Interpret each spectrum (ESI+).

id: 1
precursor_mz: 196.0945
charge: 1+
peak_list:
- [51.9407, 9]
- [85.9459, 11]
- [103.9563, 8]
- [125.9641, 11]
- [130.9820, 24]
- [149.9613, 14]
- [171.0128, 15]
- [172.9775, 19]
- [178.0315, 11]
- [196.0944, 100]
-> Formula: undetermined. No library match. Observed at 1.9 min.

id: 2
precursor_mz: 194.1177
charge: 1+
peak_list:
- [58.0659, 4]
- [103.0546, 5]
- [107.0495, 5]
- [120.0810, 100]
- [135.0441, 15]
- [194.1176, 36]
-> Fragments with one fitting formula: 120.0810 C8H10N+. Possible markers: 120.0810 (phenylalanine immonium). Formula: undetermined. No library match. Observed at 2.0 min.

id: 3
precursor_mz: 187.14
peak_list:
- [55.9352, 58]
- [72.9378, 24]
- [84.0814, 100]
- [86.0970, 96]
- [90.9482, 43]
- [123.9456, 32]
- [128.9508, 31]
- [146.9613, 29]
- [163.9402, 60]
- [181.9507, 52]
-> Formula: undetermined. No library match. Observed at 1.9 min.

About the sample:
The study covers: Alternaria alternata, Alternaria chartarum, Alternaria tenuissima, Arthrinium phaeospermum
Instrument: Q Exactive Plus
Preparation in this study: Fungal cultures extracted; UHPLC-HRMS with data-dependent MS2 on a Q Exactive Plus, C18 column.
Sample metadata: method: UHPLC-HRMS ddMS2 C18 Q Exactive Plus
Dataset: environmental fungi dataset 01
Repository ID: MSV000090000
